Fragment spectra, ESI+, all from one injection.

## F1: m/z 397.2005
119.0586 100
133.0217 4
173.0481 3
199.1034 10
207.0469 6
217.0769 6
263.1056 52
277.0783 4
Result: Ion formula C24H29O5+; adduct and structure open. A better scan would help confirm this. Some main peaks are unassigned, so the spectrum may be mixed. Eluted at 5.7 min.

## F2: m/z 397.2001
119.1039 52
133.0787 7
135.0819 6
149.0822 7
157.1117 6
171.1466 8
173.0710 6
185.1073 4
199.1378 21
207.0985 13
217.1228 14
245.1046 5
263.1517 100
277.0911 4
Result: Ion formula C24H29O5+; adduct and structure open. A better scan would help confirm this. Some main peaks are unassigned, so the spectrum may be mixed. Eluted at 5.8 min.

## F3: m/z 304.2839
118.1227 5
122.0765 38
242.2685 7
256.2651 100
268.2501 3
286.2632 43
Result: Best ion formula, uncertain: C17H38NO3+. A better scan would help confirm this. Eluted at 6.0 min.

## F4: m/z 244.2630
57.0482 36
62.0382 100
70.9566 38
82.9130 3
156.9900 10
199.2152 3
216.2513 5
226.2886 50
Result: Best ion formula, uncertain: C15H34NO+. Some main peaks are unassigned, so the spectrum may be mixed. Eluted at 6.0 min.

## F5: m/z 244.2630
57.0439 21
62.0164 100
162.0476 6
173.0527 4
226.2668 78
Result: Best ion formula, uncertain: C15H34NO+. Eluted at 6.2 min.

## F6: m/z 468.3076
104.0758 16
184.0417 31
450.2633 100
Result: Ion formula C22H47NO7P+; adduct and structure open. A better scan would help confirm this. Some main peaks are unassigned, so the spectrum may be mixed. Eluted at 6.3 min.

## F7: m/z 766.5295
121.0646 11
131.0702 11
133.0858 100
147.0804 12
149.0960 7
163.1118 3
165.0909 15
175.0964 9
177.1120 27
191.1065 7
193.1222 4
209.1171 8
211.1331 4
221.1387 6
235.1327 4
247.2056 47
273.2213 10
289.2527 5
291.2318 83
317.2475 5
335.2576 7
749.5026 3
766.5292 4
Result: Tentatively CCCCCCCCCc1ccc(OCCOCCOCCOCCOCCOCCOCCOCCOCCOCCOCCOCCO)cc1 or a related isomer (C39H72O13, [M+NH4]+). Eluted at 6.3 min.
Ranked candidates for C39H72O13 [M+NH4]+: CCCCCCCCCc1ccc(OCCOCCOCCOCCOCCOCCOCCOCCOCCOCCOCCOCCO)cc1 0.36 | CCC(C)CCC(CC)c1ccc(OCCOCCOCCOCCOCCOCCOCCOCCOCCOCCOCCOCCO)cc1 0.04 | CCCCCCC(C)(C)c1ccc(OCCOCCOCCOCCOCCOCCOCCOCCOCCOCCOCCOCCO)cc1 0.03 | other 0.57

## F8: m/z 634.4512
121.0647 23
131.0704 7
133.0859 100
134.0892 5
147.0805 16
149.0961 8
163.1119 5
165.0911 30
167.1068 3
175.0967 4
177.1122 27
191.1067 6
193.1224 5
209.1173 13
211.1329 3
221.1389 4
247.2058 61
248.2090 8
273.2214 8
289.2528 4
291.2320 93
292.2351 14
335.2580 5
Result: [M+NH4]+ of C33H60O10; best candidate, uncertain: Nonoxynol-9, CCCCCCCCCc1ccc(OCCOCCOCCOCCOCCOCCOCCOCCOCCO)cc1. Likely class: Phenol ethers. Eluted at 6.3 min.
Ranked candidates for C33H60O10 [M+NH4]+: Nonoxynol-9, CCCCCCCCCc1ccc(OCCOCCOCCOCCOCCOCCOCCOCCOCCO)cc1 0.53 | CCC(C)CCC(CC)c1ccc(OCCOCCOCCOCCOCCOCCOCCOCCOCCO)cc1 0.07 | CCC(C)CC(C)(CC)c1ccc(OCCOCCOCCOCCOCCOCCOCCOCCOCCO)cc1 0.06 | CCCCCCC(C)(C)c1ccc(OCCOCCOCCOCCOCCOCCOCCOCCOCCO)cc1 0.05 | other 0.29

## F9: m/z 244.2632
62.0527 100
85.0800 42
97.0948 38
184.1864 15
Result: Best ion formula, uncertain: C15H34NO+. Eluted at 6.4 min.

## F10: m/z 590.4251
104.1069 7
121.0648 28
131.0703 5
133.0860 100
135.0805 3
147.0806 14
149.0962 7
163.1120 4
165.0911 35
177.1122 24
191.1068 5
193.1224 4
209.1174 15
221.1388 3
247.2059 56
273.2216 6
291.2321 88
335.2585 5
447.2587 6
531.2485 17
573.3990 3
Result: Tentatively CCCCCCCCCc1ccc(OCCOCCOCCOCCOCCOCCOCCOCCO)cc1 or a related isomer (C31H56O9, [M+NH4]+). Eluted at 6.6 min.
Ranked candidates for C31H56O9 [M+NH4]+: CCCCCCCCCc1ccc(OCCOCCOCCOCCOCCOCCOCCOCCO)cc1 0.40 | CCCCCCC(C)(C)c1ccc(OCCOCCOCCOCCOCCOCCOCCOCCO)cc1 0.08 | CCCCC(CCCC)c1ccc(OCCOCCOCCOCCOCCOCCOCCOCCO)cc1 0.04 | CCC(C)CCC(CC)c1ccc(OCCOCCOCCOCCOCCOCCOCCOCCO)cc1 0.04 | other 0.44

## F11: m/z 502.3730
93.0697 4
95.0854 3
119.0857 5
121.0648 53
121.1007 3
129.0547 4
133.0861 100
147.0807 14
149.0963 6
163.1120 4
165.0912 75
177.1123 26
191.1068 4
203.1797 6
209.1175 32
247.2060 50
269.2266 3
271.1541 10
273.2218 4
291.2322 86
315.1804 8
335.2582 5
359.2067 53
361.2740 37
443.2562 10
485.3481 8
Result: Tentatively CCCCCCCCCc1ccc(OCCOCCOCCOCCOCCOCCO)cc1 or a related isomer (C27H48O7, [M+NH4]+). Eluted at 6.6 min.
Ranked candidates for C27H48O7 [M+NH4]+: CCCCCCCCCc1ccc(OCCOCCOCCOCCOCCOCCO)cc1 0.21 | CCCCCCC(C)(C)c1ccc(OCCOCCOCCOCCOCCOCCO)cc1 0.09 | other 0.70

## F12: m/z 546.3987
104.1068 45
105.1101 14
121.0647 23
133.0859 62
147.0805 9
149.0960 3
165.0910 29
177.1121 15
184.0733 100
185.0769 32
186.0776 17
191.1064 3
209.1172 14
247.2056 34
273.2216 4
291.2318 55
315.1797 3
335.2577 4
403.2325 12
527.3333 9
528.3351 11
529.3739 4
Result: Fragments with one fitting formula: 165.0910 C10H13O2+, 133.0859 C6H13O3+, 121.0647 C8H9O+, 104.1068 C5H14NO+. Possible markers: 133.0859 (polyethylene glycol unit), 104.1068 (choline). No formula scored well. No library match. Eluted at 6.6 min.

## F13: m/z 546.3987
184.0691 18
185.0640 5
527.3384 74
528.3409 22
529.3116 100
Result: Ion formula C29H56NO8+; adduct and structure open. A better scan would help confirm this. Some main peaks are unassigned, so the spectrum may be mixed. Eluted at 6.6 min.

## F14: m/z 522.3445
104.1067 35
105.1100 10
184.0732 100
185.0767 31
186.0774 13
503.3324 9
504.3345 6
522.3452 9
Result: Probably LPC 18:2, C26H50NO7P, as [M+H]+. What was isolated is the M+2 isotope of that ion. Eluted at 6.7 min.

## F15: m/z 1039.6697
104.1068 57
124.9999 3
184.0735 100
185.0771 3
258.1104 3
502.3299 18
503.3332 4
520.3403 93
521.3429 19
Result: Best ion formula, uncertain: C52H101N2O14P2+. Likely class: Glycerophospholipids. Eluted at 6.8 min.

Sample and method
Organism or sample type: Homo sapiens
Preparation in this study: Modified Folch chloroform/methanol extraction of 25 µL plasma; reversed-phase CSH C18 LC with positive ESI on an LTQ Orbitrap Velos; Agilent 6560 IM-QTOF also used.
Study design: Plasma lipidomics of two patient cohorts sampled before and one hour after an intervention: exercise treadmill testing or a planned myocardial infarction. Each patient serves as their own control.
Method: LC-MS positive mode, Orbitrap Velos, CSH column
Extract: modified Folch chloroform/methanol
Material: plasma
Project: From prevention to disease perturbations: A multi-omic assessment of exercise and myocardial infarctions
